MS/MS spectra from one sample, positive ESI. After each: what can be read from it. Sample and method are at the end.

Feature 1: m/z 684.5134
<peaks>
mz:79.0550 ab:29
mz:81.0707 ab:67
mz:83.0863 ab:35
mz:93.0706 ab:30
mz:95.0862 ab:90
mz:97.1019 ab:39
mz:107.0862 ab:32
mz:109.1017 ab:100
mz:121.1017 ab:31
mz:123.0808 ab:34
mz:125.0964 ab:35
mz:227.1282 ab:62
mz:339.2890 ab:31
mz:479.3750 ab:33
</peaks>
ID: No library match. Formula: undetermined. Low-mass fragments fit 125.0964 C8H13O+, 123.0808 C8H11O+, 121.1017 C9H13+, 109.1017 C8H13+, 107.0862 C8H11+, 97.1019 C7H13+, 95.0862 C7H11+, 93.0706 C7H9+, 83.0863 C6H11+, 81.0707 C6H9+, 79.0550 C6H7+. Elutes at 10.9 min.

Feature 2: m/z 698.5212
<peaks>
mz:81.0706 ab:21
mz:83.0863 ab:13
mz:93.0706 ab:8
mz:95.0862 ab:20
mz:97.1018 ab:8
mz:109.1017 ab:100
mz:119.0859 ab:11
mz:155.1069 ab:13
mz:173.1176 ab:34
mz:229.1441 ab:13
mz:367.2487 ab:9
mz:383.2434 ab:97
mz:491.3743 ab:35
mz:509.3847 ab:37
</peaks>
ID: Ion formula probably C39H72NO9+. Elutes at 10.9 min.
Peaks:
  509.3847 C30H53O6+ loss of C9H19NO3
  491.3743 C30H51O5+
  383.2434 C21H35O6+
  367.2487 C21H35O5+
  229.1441 C12H21O4+
  173.1176 C9H17O3+
  155.1069 C9H15O2+
  119.0859 C9H11+
  109.1017 C8H13+
  97.1018 C7H13+
  95.0862 C7H11+
  93.0706 C7H9+
  83.0863 C6H11+
  81.0706 C6H9+

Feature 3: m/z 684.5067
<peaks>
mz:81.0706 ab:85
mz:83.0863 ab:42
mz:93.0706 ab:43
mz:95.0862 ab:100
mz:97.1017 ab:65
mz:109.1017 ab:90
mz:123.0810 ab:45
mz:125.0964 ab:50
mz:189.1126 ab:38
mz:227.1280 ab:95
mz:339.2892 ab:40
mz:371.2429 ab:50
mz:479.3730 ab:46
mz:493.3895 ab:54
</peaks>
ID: Ion formula probably C38H70NO9+. Elutes at 10.9 min.
Peaks:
  493.3895 C30H53O5+ loss of C8H17NO4
  371.2429 C20H35O6+
  227.1280 C12H19O4+
  189.1126 C9H17O4+
  125.0964 C8H13O+
  123.0810 C8H11O+
  109.1017 C8H13+
  97.1017 C7H13+
  95.0862 C7H11+
  93.0706 C7H9+
  83.0863 C6H11+
  81.0706 C6H9+

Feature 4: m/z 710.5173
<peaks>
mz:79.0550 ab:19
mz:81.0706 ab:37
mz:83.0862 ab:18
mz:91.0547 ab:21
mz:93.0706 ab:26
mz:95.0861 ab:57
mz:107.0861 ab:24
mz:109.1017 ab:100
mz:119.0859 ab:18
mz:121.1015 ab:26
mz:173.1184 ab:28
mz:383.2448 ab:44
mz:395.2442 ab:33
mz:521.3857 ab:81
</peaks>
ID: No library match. Formula: undetermined. Low-mass fragments fit 173.1184 C9H17O3+, 121.1015 C9H13+, 119.0859 C9H11+, 109.1017 C8H13+, 107.0861 C8H11+, 95.0861 C7H11+, 93.0706 C7H9+, 91.0547 C7H7+, 83.0862 C6H11+, 81.0706 C6H9+, 79.0550 C6H7+. Elutes at 10.9 min.

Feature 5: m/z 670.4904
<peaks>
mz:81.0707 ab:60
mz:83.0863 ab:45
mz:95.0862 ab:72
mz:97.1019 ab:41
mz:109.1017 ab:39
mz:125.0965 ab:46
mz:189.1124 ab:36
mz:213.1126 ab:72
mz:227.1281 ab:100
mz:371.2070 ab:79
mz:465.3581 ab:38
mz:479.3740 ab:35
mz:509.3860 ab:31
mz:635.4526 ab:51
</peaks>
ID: Ion formula probably C37H68NO9+. Estimated probability 0.53. Elutes at 10.9 min.
Peaks:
  635.4526 C37H63O8+ loss of H2O + NH3
  509.3860 C30H53O6+ loss of C7H15NO3
  479.3740 C29H51O5+ loss of C8H17NO4
  465.3581 C28H49O5+
  371.2070 C19H31O7+
  227.1281 C12H19O4+
  213.1126 C11H17O4+
  189.1124 C9H17O4+
  125.0965 C8H13O+
  109.1017 C8H13+
  97.1019 C7H13+
  95.0862 C7H11+
  83.0863 C6H11+
  81.0707 C6H9+

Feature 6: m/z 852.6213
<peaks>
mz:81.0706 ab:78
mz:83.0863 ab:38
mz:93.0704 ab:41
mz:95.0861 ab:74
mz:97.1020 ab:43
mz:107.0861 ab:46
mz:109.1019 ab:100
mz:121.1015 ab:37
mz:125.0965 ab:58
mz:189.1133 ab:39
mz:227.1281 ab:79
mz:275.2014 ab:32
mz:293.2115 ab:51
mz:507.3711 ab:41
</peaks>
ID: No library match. Formula: undetermined. Low-mass fragments fit 125.0965 C8H13O+, 121.1015 C9H13+, 109.1019 C8H13+, 107.0861 C8H11+, 97.1020 C7H13+, 95.0861 C7H11+, 93.0704 C7H9+, 83.0863 C6H11+, 81.0706 C6H9+. Elutes at 10.9 min.

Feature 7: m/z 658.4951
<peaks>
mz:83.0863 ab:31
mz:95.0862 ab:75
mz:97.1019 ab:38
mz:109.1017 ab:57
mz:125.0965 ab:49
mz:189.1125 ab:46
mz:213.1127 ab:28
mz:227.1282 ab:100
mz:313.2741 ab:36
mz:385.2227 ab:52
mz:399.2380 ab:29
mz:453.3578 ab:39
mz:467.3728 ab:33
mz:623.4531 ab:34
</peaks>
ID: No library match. Formula: undetermined. Low-mass fragments fit 125.0965 C8H13O+, 109.1017 C8H13+, 97.1019 C7H13+, 95.0862 C7H11+, 83.0863 C6H11+. Elutes at 10.9 min.

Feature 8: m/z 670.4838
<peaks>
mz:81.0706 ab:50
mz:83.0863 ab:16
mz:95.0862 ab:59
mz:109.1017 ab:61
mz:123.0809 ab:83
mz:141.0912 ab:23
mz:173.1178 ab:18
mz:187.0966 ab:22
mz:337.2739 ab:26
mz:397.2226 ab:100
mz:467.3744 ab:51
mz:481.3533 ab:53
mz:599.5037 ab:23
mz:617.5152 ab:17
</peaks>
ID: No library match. Formula: undetermined. Low-mass fragments fit 173.1178 C9H17O3+, 141.0912 C8H13O2+, 123.0809 C8H11O+, 109.1017 C8H13+, 95.0862 C7H11+, 83.0863 C6H11+, 81.0706 C6H9+. Elutes at 11.0 min.

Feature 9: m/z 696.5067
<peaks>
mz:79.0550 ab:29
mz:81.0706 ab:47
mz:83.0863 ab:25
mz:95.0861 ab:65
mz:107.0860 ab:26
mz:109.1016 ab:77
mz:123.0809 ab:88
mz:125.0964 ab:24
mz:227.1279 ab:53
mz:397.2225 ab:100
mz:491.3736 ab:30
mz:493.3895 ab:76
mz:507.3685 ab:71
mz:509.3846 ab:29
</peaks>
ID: Ion formula probably C39H70NO9+. Elutes at 11.0 min.
Peaks:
  509.3846 C30H53O6+ loss of C9H17NO3
  507.3685 C30H51O6+ loss of C9H19NO3
  493.3895 C30H53O5+
  491.3736 C30H51O5+
  397.2225 C21H33O7+
  227.1279 C12H19O4+
  125.0964 C8H13O+
  123.0809 C8H11O+
  109.1016 C8H13+
  107.0860 C8H11+
  95.0861 C7H11+
  83.0863 C6H11+
  81.0706 C6H9+
  79.0550 C6H7+

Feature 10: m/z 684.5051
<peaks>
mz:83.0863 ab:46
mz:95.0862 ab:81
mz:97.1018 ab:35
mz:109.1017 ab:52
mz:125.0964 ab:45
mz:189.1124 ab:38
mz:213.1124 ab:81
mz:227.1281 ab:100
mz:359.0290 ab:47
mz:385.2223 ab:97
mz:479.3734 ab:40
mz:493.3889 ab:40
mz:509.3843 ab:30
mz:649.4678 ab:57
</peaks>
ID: Ion formula probably C38H70NO9+. Estimated probability 0.57. Elutes at 11.0 min.
Peaks:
  649.4678 C38H65O8+ loss of H2O + NH3
  509.3843 C30H53O6+ loss of C8H17NO3
  493.3889 C30H53O5+ loss of C8H17NO4
  479.3734 C29H51O5+
  385.2223 C20H33O7+
  227.1281 C12H19O4+
  213.1124 C11H17O4+
  189.1124 C9H17O4+
  125.0964 C8H13O+
  109.1017 C8H13+
  97.1018 C7H13+
  95.0862 C7H11+
  83.0863 C6H11+

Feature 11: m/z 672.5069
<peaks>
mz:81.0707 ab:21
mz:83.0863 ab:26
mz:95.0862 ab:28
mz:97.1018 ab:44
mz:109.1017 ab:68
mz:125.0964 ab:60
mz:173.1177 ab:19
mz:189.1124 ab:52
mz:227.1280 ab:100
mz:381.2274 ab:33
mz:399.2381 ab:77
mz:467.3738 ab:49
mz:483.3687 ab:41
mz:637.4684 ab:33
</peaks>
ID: Ion formula probably C37H70NO9+. Elutes at 11.0 min.
Peaks:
  637.4684 C37H65O8+ loss of H2O + NH3
  483.3687 C28H51O6+ loss of C9H19NO3
  467.3738 C28H51O5+
  399.2381 C21H35O7+
  227.1280 C12H19O4+
  189.1124 C9H17O4+
  173.1177 C9H17O3+
  125.0964 C8H13O+
  109.1017 C8H13+
  97.1018 C7H13+
  95.0862 C7H11+
  83.0863 C6H11+
  81.0707 C6H9+

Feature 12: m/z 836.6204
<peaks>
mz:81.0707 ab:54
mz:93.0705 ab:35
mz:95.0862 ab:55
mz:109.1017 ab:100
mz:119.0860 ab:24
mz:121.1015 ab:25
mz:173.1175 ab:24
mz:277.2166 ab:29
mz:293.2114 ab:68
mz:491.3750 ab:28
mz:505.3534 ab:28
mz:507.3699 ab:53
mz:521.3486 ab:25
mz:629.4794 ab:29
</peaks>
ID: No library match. Formula: undetermined. Low-mass fragments fit 173.1175 C9H17O3+, 121.1015 C9H13+, 119.0860 C9H11+, 109.1017 C8H13+, 95.0862 C7H11+, 93.0705 C7H9+, 81.0707 C6H9+. Elutes at 11.0 min.

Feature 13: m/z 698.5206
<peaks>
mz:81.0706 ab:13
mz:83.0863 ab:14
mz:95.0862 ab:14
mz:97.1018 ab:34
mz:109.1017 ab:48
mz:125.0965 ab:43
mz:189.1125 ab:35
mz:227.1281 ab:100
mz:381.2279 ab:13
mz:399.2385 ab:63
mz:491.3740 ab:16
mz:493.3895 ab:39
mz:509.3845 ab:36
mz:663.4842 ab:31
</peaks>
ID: Ion formula probably C39H72NO9+. Elutes at 11.1 min.
Peaks:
  663.4842 C39H67O8+ loss of H2O + NH3
  509.3845 C30H53O6+ loss of C9H19NO3
  493.3895 C30H53O5+
  491.3740 C30H51O5+
  399.2385 C21H35O7+
  381.2279 C21H33O6+
  227.1281 C12H19O4+
  189.1125 C9H17O4+
  125.0965 C8H13O+
  109.1017 C8H13+
  97.1018 C7H13+
  95.0862 C7H11+
  83.0863 C6H11+
  81.0706 C6H9+

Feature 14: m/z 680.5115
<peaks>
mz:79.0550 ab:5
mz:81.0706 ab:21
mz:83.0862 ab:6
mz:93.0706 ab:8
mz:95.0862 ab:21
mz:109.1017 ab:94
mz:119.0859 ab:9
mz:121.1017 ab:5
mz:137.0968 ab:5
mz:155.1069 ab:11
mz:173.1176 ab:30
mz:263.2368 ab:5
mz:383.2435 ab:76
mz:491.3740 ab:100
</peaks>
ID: Ion formula probably C39H70NO8+. Elutes at 11.1 min.
Peaks:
  491.3740 C30H51O5+ loss of C9H19NO3
  383.2435 C21H35O6+
  173.1176 C9H17O3+
  155.1069 C9H15O2+
  137.0968 C9H13O+
  121.1017 C9H13+
  119.0859 C9H11+
  109.1017 C8H13+
  95.0862 C7H11+
  93.0706 C7H9+
  83.0862 C6H11+
  81.0706 C6H9+
  79.0550 C6H7+

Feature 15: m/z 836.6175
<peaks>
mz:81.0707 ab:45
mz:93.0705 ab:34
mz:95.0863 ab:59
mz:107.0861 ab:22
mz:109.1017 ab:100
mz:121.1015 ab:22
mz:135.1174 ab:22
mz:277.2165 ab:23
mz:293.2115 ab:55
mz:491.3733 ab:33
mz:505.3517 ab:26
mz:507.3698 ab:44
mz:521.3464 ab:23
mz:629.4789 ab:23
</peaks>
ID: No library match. Formula: undetermined. Low-mass fragments fit 135.1174 C10H15+, 121.1015 C9H13+, 109.1017 C8H13+, 107.0861 C8H11+, 95.0863 C7H11+, 93.0705 C7H9+, 81.0707 C6H9+. Elutes at 11.1 min.

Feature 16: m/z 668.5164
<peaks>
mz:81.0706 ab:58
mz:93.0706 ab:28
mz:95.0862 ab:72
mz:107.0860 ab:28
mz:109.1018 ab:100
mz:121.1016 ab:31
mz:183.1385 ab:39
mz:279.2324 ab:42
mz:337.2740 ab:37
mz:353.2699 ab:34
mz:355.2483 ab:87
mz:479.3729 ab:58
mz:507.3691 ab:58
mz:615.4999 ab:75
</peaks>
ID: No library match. Formula: undetermined. Low-mass fragments fit 121.1016 C9H13+, 109.1018 C8H13+, 107.0860 C8H11+, 95.0862 C7H11+, 93.0706 C7H9+, 81.0706 C6H9+. Elutes at 11.1 min.

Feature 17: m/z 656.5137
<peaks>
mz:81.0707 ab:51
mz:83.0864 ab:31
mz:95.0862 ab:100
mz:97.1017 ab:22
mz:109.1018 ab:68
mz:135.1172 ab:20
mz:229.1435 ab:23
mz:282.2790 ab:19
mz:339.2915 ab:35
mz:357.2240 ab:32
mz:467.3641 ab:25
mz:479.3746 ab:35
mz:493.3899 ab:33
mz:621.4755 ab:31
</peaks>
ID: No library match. Formula: undetermined. Low-mass fragments fit 135.1172 C10H15+, 109.1018 C8H13+, 97.1017 C7H13+, 95.0862 C7H11+. Elutes at 11.1 min.

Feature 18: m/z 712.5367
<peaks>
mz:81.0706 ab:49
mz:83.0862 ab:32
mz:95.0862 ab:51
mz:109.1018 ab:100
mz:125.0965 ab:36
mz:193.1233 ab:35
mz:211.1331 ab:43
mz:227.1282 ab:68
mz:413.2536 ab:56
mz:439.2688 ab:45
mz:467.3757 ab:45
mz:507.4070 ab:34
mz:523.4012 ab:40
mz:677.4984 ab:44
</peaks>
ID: Ion formula probably C40H74NO9+. Estimated probability 0.80. Elutes at 11.1 min.
Peaks:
  523.4012 C31H55O6+ loss of C9H19NO3
  507.4070 C31H55O5+
  467.3757 C28H51O5+
  413.2536 C22H37O7+
  227.1282 C12H19O4+
  211.1331 C12H19O3+
  193.1233 C12H17O2+
  125.0965 C8H13O+
  109.1018 C8H13+
  95.0862 C7H11+
  83.0862 C6H11+
  81.0706 C6H9+

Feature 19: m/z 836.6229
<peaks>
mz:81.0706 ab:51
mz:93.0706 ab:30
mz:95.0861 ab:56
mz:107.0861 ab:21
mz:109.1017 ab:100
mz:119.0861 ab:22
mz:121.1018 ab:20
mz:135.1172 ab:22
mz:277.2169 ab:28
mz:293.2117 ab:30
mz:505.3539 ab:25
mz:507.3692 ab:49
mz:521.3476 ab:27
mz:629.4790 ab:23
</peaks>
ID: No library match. Formula: undetermined. Low-mass fragments fit 135.1172 C10H15+, 121.1018 C9H13+, 119.0861 C9H11+, 109.1017 C8H13+, 107.0861 C8H11+, 95.0861 C7H11+, 93.0706 C7H9+, 81.0706 C6H9+. Elutes at 11.1 min.

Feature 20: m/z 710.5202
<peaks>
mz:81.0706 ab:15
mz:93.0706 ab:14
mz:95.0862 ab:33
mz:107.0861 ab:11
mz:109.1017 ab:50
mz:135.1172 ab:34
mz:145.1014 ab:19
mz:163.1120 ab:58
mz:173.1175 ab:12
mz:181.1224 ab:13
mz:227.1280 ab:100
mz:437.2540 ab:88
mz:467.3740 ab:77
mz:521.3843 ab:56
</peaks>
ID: Ion formula probably C40H72NO9+. Estimated probability 0.56. Elutes at 11.1 min.
Peaks:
  521.3843 C31H53O6+ loss of C9H19NO3
  467.3740 C28H51O5+
  437.2540 C24H37O7+
  227.1280 C12H19O4+
  181.1224 C11H17O2+
  173.1175 C9H17O3+
  163.1120 C11H15O+
  145.1014 C11H13+
  135.1172 C10H15+
  109.1017 C8H13+
  107.0861 C8H11+
  95.0862 C7H11+
  93.0706 C7H9+
  81.0706 C6H9+

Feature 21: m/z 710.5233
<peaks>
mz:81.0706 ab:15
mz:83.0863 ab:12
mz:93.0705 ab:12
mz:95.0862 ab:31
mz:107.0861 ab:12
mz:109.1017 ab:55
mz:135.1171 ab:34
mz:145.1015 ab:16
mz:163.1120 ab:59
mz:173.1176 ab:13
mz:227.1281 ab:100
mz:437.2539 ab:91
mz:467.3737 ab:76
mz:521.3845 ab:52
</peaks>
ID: Ion formula probably C40H72NO9+. Estimated probability 0.56. Elutes at 11.1 min.
Peaks:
  521.3845 C31H53O6+ loss of C9H19NO3
  467.3737 C28H51O5+
  437.2539 C24H37O7+
  227.1281 C12H19O4+
  173.1176 C9H17O3+
  163.1120 C11H15O+
  145.1015 C11H13+
  135.1171 C10H15+
  109.1017 C8H13+
  107.0861 C8H11+
  95.0862 C7H11+
  93.0705 C7H9+
  83.0863 C6H11+
  81.0706 C6H9+

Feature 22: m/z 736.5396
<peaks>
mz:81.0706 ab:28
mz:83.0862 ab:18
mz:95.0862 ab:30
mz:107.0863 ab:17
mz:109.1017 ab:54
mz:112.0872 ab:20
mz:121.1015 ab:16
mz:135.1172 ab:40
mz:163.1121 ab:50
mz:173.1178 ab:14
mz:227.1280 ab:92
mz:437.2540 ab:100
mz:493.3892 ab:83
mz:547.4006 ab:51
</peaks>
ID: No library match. Formula: undetermined. Low-mass fragments fit 173.1178 C9H17O3+, 163.1121 C11H15O+, 135.1172 C10H15+, 121.1015 C9H13+, 112.0872 C5H10N3+, 109.1017 C8H13+, 107.0863 C8H11+, 95.0862 C7H11+, 83.0862 C6H11+, 81.0706 C6H9+. Elutes at 11.2 min.

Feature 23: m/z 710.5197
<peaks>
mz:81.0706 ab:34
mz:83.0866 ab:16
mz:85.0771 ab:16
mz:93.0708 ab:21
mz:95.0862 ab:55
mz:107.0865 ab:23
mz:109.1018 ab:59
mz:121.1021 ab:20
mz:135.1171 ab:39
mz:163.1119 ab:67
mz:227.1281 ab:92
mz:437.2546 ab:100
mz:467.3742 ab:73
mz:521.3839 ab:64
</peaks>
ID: Ion formula probably C40H72NO9+. Estimated probability 0.56. Elutes at 11.2 min.
Peaks:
  521.3839 C31H53O6+ loss of C9H19NO3
  467.3742 C28H51O5+
  437.2546 C24H37O7+
  227.1281 C12H19O4+
  163.1119 C11H15O+
  135.1171 C10H15+
  121.1021 C9H13+
  109.1018 C8H13+
  107.0865 C8H11+
  95.0862 C7H11+
  93.0708 C7H9+
  83.0866 C6H11+
  81.0706 C6H9+

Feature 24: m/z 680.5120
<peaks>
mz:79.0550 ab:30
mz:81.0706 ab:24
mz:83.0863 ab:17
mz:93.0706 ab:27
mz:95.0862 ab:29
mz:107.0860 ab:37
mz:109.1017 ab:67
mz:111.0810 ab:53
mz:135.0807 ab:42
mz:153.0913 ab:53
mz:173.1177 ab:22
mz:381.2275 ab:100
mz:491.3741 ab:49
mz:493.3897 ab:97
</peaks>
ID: Ion formula probably C39H70NO8+. Elutes at 11.2 min.
Peaks:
  493.3897 C30H53O5+ loss of C9H17NO3
  491.3741 C30H51O5+ loss of C9H19NO3
  381.2275 C21H33O6+
  173.1177 C9H17O3+
  153.0913 C9H13O2+
  135.0807 C9H11O+
  111.0810 C7H11O+
  109.1017 C8H13+
  107.0860 C8H11+
  95.0862 C7H11+
  93.0706 C7H9+
  83.0863 C6H11+
  81.0706 C6H9+
  79.0550 C6H7+

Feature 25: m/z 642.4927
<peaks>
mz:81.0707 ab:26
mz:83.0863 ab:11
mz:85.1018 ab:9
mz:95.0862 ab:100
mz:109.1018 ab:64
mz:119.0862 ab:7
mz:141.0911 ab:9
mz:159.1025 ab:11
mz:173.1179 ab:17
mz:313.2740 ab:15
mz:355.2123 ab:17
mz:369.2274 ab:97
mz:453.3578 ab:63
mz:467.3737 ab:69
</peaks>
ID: Ion formula probably C36H68NO8+. Elutes at 11.2 min.
Peaks:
  467.3737 C28H51O5+ loss of C8H17NO3
  453.3578 C27H49O5+ loss of C9H19NO3
  369.2274 C20H33O6+
  355.2123 C19H31O6+
  313.2740 C19H37O3+
  173.1179 C9H17O3+
  159.1025 C8H15O3+
  141.0911 C8H13O2+
  119.0862 C9H11+
  109.1018 C8H13+
  95.0862 C7H11+
  85.1018 C6H13+
  83.0863 C6H11+
  81.0707 C6H9+

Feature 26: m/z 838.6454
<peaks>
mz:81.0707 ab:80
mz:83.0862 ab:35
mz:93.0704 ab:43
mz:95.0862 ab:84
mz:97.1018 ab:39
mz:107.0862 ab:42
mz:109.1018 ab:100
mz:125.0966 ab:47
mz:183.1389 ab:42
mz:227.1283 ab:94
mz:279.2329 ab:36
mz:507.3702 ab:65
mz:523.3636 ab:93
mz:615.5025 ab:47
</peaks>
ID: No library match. Formula: undetermined. Low-mass fragments fit 125.0966 C8H13O+, 109.1018 C8H13+, 107.0862 C8H11+, 97.1018 C7H13+, 95.0862 C7H11+, 93.0704 C7H9+, 83.0862 C6H11+, 81.0707 C6H9+. Elutes at 11.2 min.

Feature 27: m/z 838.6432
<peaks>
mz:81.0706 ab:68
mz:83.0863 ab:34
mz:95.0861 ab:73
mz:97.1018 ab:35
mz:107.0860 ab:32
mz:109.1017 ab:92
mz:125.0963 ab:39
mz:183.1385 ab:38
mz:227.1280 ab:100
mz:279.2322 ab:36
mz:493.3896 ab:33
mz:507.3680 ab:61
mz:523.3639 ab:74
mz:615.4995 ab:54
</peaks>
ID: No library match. Formula: undetermined. Low-mass fragments fit 125.0963 C8H13O+, 109.1017 C8H13+, 107.0860 C8H11+, 97.1018 C7H13+, 95.0861 C7H11+, 83.0863 C6H11+, 81.0706 C6H9+. Elutes at 11.3 min.

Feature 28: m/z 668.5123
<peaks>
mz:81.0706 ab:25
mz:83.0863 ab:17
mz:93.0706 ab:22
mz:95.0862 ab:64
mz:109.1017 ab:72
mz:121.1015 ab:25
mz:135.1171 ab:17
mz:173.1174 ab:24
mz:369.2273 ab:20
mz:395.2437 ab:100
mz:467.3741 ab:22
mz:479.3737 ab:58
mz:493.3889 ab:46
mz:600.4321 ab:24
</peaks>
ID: Ion formula probably C38H70NO8+. Elutes at 11.3 min.
Peaks:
  493.3889 C30H53O5+ loss of C8H17NO3
  479.3737 C29H51O5+ loss of C9H19NO3
  467.3741 C28H51O5+
  395.2437 C22H35O6+
  369.2273 C20H33O6+
  173.1174 C9H17O3+
  135.1171 C10H15+
  121.1015 C9H13+
  109.1017 C8H13+
  95.0862 C7H11+
  93.0706 C7H9+
  83.0863 C6H11+
  81.0706 C6H9+

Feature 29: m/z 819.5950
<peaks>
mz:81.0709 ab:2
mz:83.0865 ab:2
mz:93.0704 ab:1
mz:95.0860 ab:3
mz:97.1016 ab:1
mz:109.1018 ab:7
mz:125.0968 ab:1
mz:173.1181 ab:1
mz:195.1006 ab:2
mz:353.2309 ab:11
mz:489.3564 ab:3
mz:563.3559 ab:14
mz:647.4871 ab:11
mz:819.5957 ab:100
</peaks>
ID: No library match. Formula: undetermined. Low-mass fragments fit 173.1181 C9H17O3+, 125.0968 C8H13O+, 109.1018 C8H13+, 97.1016 C7H13+, 95.0860 C7H11+, 93.0704 C7H9+. Elutes at 11.3 min.

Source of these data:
Species: Mus musculus
Acquired on: Q Exactive
Health: healthy
Extract: methanol-water (4:1)
Method: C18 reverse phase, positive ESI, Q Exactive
Material: feces
Title: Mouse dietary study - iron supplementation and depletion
Tags: Dietary study, iron, metals
Accession: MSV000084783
